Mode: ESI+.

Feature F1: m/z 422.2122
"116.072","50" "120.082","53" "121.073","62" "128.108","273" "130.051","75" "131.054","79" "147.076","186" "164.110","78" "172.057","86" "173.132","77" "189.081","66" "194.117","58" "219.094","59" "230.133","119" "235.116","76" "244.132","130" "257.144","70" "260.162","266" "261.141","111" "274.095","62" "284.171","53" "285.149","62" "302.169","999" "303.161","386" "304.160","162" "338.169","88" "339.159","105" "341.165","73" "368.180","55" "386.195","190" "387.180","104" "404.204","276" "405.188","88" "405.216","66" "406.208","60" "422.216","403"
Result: Formula candidates: C18H36N3O4S2+ (score 0.26, explains 96%). Mass differences fit H2O to 404.204, 2 H2O to 386.195, C6H10O5 to 260.162. Retention 73 s.

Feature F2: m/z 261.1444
"84.076","28" "85.027","25"[C4H5O2+] "86.097","160"[C5H12N+] "98.051","34" "100.085","29" "102.072","28" "110.073","28" "126.047","31" "127.056","26"[C10H7+] "129.065","63"[C5H9N2O2+] "129.102","109"[C6H13N2O+] "130.053","63" "132.101","78"[C6H14NO2+] "144.049","26" "147.078","105"[C5H11N2O3+] "147.111","54" "148.030","28" "148.061","149"[C5H10NO4+] "150.060","28" "157.129","92" "158.123","25" "170.061","26" "185.126","160"[C9H17N2O2+ loss of C2H4O3] "197.127","36"[C10H17N2O2+ loss of CH2O2 + H2O] "209.136","34" "213.084","29" "215.086","50" "226.151","40" "227.109","81" "230.158","53" "243.135","67"[C11H19N2O4+ loss of H2O] "243.982","26" "244.115","36"[C11H18NO5+ loss of NH3] "244.165","168" "245.091","80" "261.144","999"[precursor]
Result: Best ion formula, uncertain: C11H21N2O5+. This scan alone may not settle the call. Confidence 0.75. Retention 63 s.

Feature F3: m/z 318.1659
"86.094","144" "104.046","78" "110.090","103" "120.060","89" "128.114","80" "129.103","84"[C6H13N2O+] "132.107","143" "159.077","500"[C6H11N2O3+] "172.133","79"[C9H18NO2+] "173.126","625"[C8H17N2O2+] "183.116","82" "185.129","144"[C9H17N2O2+] "185.165","78"[C10H21N2O+] "187.071","734"[C7H11N2O4+] "189.098","85" "197.129","168"[C10H17N2O2+] "201.122","999"[C9H17N2O3+] "213.158","219"[C11H21N2O2+] "214.148","115" "215.131","121" "217.134","201" "227.126","83" "228.140","174" "229.116","293"[C10H17N2O4+ loss of C3H7NO2] "242.152","84"[C11H20N3O3+ loss of C2H4O3] "243.136","107"[C11H19N2O4+ loss of C2H5NO2] "245.135","170"[C12H21O5+ loss of CH3N3O] "247.120","74"[C11H19O6+ loss of C2H5N3] "249.124","99" "257.143","76" "258.141","75" "282.136","99" "300.158","269"[C13H22N3O5+ loss of H2O] "301.150","73" "316.187","357" "318.163","382"[precursor]
Result: Best ion formula, uncertain: C13H24N3O6+. This scan alone may not settle the call. Confidence 0.73. Retention 71 s.
Structure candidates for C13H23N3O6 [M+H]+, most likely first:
  0.11 Glu-Gly-Ile, CCC(C)C(NC(=O)CNC(=O)C(N)CCC(=O)O)C(=O)O
  0.03 Glu-Gly-Leu, CC(C)CC(NC(=O)CNC(=O)C(N)CCC(=O)O)C(=O)O
  0.86 other

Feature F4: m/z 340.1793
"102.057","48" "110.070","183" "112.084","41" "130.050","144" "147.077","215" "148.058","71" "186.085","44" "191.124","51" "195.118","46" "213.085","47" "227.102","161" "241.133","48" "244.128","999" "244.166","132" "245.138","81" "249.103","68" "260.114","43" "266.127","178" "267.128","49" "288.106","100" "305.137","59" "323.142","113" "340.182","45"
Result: Best ion formula, uncertain: C18H22N5O2+. This scan alone may not settle the call. Much of the strong signal is not assigned to this ion. Retention 70 s.

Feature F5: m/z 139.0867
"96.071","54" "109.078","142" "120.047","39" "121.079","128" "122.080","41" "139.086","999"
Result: Ion formula C7H11N2O+; adduct and structure open. This scan alone may not settle the call. Retention 69 s.

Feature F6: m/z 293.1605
"86.097","67"[C5H12N+] "110.071","16"[C5H8N3+] "118.087","26"[C5H12NO2+] "120.081","80"[C8H10N+] "129.069","15"[C10H9+] "130.050","13"[C5H8NO3+] "136.088","20" "139.119","32" "141.100","14" "147.077","18"[C5H11N2O3+] "166.087","61"[C9H12NO2+] "177.100","13"[C10H13N2O+] "182.078","28" "187.108","15"[C8H15N2O3+] "202.135","14"[C12H16N3+ loss of C2H5NO3] "204.141","13" "205.100","25" "215.139","45"[C10H19N2O3+ loss of C4H2N2] "216.146","15" "219.110","21"[C12H15N2O2+ loss of C2H6N2O] "219.159","226"[C12H19N4+ loss of C2H2O3] "220.167","33" "221.176","62"[C12H21N4+ loss of C2O3] "240.137","25" "246.126","15"[C13H16N3O2+ loss of CH5NO] "247.108","21"[C13H15N2O3+ loss of CH6N2] "247.157","138"[C13H19N4O+ loss of CH2O2] "249.160","21" "260.155","31" "265.164","58"[C13H21N4O2+ loss of CO] "269.162","13" "275.149","57"[C14H19N4O2+ loss of H2O] "276.147","51" "277.119","50" "285.113","14" "293.161","999"[precursor]
Result: Best ion formula, uncertain: C14H21N4O3+. Confidence 0.78. Retention 72 s.

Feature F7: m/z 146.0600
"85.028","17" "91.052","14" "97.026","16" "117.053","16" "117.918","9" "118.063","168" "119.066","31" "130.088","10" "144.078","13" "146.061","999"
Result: Ion formula C9H8NO+; adduct and structure open. This scan alone may not settle the call. Retention 67 s.

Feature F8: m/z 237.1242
"120.060","46" "120.081","246"[C8H10N+] "121.083","38" "129.103","35"[C6H13N2O+] "136.077","39"[C8H10NO+] "156.068","38" "166.088","819"[C9H12NO2+ loss of C3H5NO] "167.088","118" "191.115","146" "219.076","43" "219.114","36"[C12H15N2O2+ loss of H2O] "228.174","35" "229.100","45" "237.124","999"[precursor]
Result: Ion C12H17N2O3+, likely [M+H]+ of C12H16N2O3; structure open. Likely class: Carboxylic acids and derivatives. This scan alone may not settle the call. Confidence 0.87. Retention 53 s.
Structure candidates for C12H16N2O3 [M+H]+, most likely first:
  0.21 Ala-phe, CC(N)C(=O)NC(Cc1ccccc1)C(=O)O
  0.04 beta-Ala-Phe, NCCC(=O)NC(Cc1ccccc1)C(=O)O
  0.75 other

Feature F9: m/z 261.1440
"84.038","27" "86.099","291" "104.050","39"[C7H6N+] "128.072","37"[C6H10NO2+] "129.097","62" "130.049","99"[C5H8NO3+] "131.115","34" "132.100","41"[C6H14NO2+] "147.079","53"[C10H11O+] "147.110","25" "148.060","136"[C5H10NO4+] "150.053","32"[C8H8NO2+] "157.133","191"[C8H17N2O+] "167.086","25" "170.028","23" "171.112","38"[C8H15N2O2+ loss of C3H6O3] "172.079","24" "177.093","24" "181.124","30" "183.118","30" "185.129","175"[C9H17N2O2+ loss of C2H4O3] "195.076","27"[C9H11N2O3+ loss of C2H10O2] "212.107","26" "213.085","24"[C9H13N2O4+ loss of C2H8O] "213.143","29" "226.129","28" "230.165","27" "233.061","32" "235.112","24" "242.156","40" "243.130","49" "244.119","45"[C11H18NO5+ loss of NH3] "244.160","156" "245.089","79" "253.126","29" "261.144","999"[precursor]
Result: Ion C11H21N2O5+, likely [M+H]+ of C11H20N2O5; structure open. Likely class: Carboxylic acids and derivatives. This scan alone may not settle the call. Confidence 0.85. Retention 65 s.

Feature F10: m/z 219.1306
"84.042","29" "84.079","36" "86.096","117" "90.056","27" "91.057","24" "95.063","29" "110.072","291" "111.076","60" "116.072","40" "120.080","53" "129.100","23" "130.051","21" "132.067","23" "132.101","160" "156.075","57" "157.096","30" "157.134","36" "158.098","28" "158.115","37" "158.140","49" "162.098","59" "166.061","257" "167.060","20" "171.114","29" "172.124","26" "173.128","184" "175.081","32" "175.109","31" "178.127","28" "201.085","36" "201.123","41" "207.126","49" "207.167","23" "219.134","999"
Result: By mass alone: 84.079 C5H10N+. Retention 49 s.

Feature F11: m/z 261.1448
"84.047","75" "86.071","27" "86.098","278"[C5H12N+] "98.030","24" "98.060","29"[C5H8NO+] "102.059","47" "110.069","71" "121.070","29" "127.087","26"[C6H11N2O+] "129.104","89"[C6H13N2O+] "130.046","41" "132.097","46" "136.077","45"[C8H10NO+] "143.118","25"[C7H15N2O+] "147.045","42"[C9H7O2+] "147.077","150"[C5H11N2O3+] "147.111","76"[C6H15N2O2+] "148.063","131" "156.082","30" "157.132","473"[C8H17N2O+] "169.055","31" "169.102","25" "185.128","312"[C9H17N2O2+ loss of C2H4O3] "195.078","32"[C9H11N2O3+ loss of C2H10O2] "198.113","30"[C10H16NO3+ loss of CH5NO2] "213.083","31" "215.083","52" "215.144","25" "226.139","25" "227.116","140" "243.076","58" "243.138","144" "244.167","239" "251.150","53" "254.144","34" "261.146","999"[precursor]
Result: Best ion formula, uncertain: C11H21N2O5+. This scan alone may not settle the call. Confidence 0.87. Retention 54 s.

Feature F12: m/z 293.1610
"110.072","15"[C5H8N3+] "118.087","23"[C5H12NO2+] "120.080","60"[C8H10N+] "129.102","49"[C6H13N2O+] "139.123","28"[C8H15N2+] "143.116","14" "147.076","31"[C5H11N2O3+] "157.134","13"[C8H17N2O+] "166.086","32"[C9H12NO2+] "177.100","17" "182.075","12" "185.136","14" "187.107","24"[C8H15N2O3+] "191.121","14" "205.098","46"[C11H13N2O2+ loss of C3H8N2O] "206.105","13" "215.139","44"[C10H19N2O3+ loss of C4H2N2] "219.103","24" "219.160","198"[C12H19N4+ loss of C2H2O3] "220.151","29" "221.135","14" "221.177","67"[C12H21N4+ loss of C2O3] "229.118","12" "231.113","13"[C13H15N2O2+ loss of CH6N2O] "240.102","17" "244.170","19" "246.128","12" "247.109","30"[C13H15N2O3+ loss of CH6N2] "247.155","179"[C13H19N4O+ loss of CH2O2] "248.160","33" "251.145","13" "265.163","44"[C13H21N4O2+ loss of CO] "275.151","109"[C14H19N4O2+ loss of H2O] "276.133","23"[C14H18N3O3+ loss of NH3] "277.120","55" "293.160","999"[precursor]
Result: Best ion formula, uncertain: C14H21N4O3+. Confidence 0.78. Retention 73 s.

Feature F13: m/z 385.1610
"173.129","75"[C8H17N2O2+] "187.109","205"[C8H15N2O3+] "188.069","999"[C11H10NO2+] "189.076","203"[C8H13O5+] "203.097","41" "205.097","912"[C11H13N2O2+] "206.096","163"[C15H12N+]
Result: Best ion formula, uncertain: C17H25N2O8+. Another ion of the same compound would help confirm this. Confidence 0.69. Retention 70 s.

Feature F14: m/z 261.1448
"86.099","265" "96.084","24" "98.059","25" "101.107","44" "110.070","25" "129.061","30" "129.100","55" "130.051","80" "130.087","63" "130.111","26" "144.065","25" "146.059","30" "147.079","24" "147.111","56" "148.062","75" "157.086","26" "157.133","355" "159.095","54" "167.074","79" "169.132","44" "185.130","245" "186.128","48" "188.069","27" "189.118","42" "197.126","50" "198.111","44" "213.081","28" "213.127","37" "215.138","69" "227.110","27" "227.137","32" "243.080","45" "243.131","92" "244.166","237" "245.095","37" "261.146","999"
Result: Ion formula C11H21N2O5+; adduct and structure open. This scan alone may not settle the call. Retention 73 s.

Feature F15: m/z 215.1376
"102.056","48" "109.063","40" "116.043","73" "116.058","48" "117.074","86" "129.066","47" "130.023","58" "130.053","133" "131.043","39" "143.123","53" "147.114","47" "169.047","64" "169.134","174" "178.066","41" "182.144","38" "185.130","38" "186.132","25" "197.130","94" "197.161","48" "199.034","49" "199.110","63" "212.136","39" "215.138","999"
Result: Best ion formula, uncertain: C10H19N2O3+. This scan alone may not settle the call. Retention 71 s.

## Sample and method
Instrument: maXis
Sample: material: bacterial culture supernatant extract; run type: medium control; extract: methanol; medium: Tryptic Soy Broth; setting: healthy human skin isolate
Project: Staphylococcus healthy skin isolates
